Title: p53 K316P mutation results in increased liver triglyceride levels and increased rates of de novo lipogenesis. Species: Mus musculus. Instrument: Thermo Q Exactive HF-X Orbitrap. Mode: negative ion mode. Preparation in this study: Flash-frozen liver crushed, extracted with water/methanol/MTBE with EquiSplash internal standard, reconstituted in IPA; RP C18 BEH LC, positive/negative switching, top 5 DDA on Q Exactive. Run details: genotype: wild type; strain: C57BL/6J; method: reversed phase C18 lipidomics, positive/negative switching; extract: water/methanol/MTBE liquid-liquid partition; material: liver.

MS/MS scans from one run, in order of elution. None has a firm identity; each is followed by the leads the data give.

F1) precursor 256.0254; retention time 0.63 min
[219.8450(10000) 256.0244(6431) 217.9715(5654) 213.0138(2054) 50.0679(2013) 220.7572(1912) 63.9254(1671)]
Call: Likely inorganic or metal-containing ion.

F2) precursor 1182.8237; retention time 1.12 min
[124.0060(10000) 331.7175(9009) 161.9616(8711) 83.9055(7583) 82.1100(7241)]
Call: Tentative composition C62H108N11O11-. Another ion of the same compound would help confirm this. Much of the strong signal is not assigned to this ion.

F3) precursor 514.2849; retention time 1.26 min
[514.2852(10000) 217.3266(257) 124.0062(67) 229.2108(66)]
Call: Tentative composition C26H44NO7S-. A better scan would help confirm this.

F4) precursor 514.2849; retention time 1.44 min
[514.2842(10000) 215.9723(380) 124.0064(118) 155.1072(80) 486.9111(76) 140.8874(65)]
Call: Tentative composition C26H44NO7S-. A better scan would help confirm this.

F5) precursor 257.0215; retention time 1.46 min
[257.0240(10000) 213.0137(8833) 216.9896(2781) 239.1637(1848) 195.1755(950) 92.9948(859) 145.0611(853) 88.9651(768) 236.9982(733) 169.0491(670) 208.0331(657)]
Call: Reads as nickel adduct ion (NiC6H16N2O3Cl-). A better scan would help confirm this.

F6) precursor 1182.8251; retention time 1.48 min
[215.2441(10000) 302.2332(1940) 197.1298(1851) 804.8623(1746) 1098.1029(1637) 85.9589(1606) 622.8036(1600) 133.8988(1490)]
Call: Tentative composition C62H108N11O11-. Another ion of the same compound would help confirm this. Much of the strong signal is not assigned to this ion.

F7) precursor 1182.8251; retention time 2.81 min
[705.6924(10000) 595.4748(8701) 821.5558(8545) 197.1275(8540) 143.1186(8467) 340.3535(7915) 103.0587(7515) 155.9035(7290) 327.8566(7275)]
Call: Tentative composition C62H108N11O11-. Another ion of the same compound would help confirm this. Much of the strong signal is not assigned to this ion.

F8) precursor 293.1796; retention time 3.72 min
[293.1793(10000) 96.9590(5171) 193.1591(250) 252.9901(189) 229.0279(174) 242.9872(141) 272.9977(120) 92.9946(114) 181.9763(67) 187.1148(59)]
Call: Likely formula C14H30O4S ([M-H]-, ion C14H29O4S-).

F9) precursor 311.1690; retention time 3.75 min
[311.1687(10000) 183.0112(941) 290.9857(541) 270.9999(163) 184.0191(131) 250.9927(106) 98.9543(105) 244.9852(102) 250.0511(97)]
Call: The ion is C17H27O3S-.

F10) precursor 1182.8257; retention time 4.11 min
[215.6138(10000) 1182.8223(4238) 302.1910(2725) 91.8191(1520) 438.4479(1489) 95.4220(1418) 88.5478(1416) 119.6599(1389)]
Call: Tentative composition C62H108N11O11-. Another ion of the same compound would help confirm this. Much of the strong signal is not assigned to this ion.

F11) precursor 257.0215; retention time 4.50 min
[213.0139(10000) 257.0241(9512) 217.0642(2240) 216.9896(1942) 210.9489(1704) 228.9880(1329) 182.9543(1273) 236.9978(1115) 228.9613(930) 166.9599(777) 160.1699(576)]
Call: Reads as nickel adduct ion (NiC6H16N2O3Cl-). A better scan would help confirm this.

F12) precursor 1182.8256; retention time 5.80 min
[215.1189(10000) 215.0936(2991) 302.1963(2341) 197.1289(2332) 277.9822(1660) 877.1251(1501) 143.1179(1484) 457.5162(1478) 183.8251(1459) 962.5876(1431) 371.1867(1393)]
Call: Tentative composition C62H108N11O11-. Another ion of the same compound would help confirm this.

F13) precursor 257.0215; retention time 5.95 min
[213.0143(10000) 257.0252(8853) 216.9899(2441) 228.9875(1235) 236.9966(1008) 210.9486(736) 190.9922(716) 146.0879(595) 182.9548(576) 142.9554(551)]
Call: Reads as nickel adduct ion (NiC6H16N2O3Cl-). A better scan would help confirm this.

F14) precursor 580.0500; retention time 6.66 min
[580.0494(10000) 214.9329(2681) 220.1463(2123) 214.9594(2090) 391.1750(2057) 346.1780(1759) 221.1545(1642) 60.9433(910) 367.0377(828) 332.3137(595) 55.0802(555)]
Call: Likely inorganic or metal-containing ion. A better scan would help confirm this. The spectrum may be mixed.

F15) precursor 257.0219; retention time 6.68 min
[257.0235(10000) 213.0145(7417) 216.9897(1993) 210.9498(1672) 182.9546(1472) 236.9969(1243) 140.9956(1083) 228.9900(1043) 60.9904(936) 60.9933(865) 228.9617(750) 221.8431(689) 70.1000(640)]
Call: Reads as nickel adduct ion (NiC6H16N2O3Cl-). A better scan would help confirm this.

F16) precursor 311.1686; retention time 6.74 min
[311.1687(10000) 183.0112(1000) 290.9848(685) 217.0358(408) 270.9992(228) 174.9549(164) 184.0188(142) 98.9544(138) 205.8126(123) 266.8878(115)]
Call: Likely formula C17H28O3S ([M-H]-, ion C17H27O3S-).

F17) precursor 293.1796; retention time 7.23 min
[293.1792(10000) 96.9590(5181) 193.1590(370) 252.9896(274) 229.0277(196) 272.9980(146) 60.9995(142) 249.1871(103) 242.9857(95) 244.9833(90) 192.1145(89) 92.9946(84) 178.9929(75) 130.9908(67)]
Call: Likely formula C14H30O4S ([M-H]-, ion C14H29O4S-).

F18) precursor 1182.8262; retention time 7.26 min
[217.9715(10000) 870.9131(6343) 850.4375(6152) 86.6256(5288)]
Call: Tentative composition C62H108N11O11-. Another ion of the same compound would help confirm this. Much of the strong signal is not assigned to this ion.

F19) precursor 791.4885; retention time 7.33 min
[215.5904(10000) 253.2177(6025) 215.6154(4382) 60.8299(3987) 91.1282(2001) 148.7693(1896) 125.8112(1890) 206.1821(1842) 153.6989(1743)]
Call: Tentative composition C44H72O10P-. Much of the strong signal is not assigned to this ion.

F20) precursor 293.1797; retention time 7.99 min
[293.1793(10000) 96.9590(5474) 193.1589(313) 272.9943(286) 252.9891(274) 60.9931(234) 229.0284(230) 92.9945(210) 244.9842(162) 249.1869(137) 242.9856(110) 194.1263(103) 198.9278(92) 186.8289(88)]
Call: Likely formula C14H30O4S ([M-H]-, ion C14H29O4S-).

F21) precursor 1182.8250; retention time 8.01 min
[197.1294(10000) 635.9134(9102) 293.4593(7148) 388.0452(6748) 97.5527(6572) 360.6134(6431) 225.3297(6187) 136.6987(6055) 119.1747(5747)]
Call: Tentative composition C62H108N11O11-. Another ion of the same compound would help confirm this. Much of the strong signal is not assigned to this ion.

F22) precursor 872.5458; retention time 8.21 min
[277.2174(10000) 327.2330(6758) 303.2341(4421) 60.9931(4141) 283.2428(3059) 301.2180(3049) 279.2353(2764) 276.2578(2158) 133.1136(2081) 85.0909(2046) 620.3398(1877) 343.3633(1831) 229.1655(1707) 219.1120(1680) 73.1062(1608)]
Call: Main product ions: 303.2341 C20H31O2-, 301.2180 C20H29O2-, 283.2428 C21H31-, 279.2353 C18H31O2-, 277.2174 C18H29O2-, 60.9931 CHO3-. Likely formula C48H78NO8P ([M+HCOO]-, ion C49H79NO10P-).
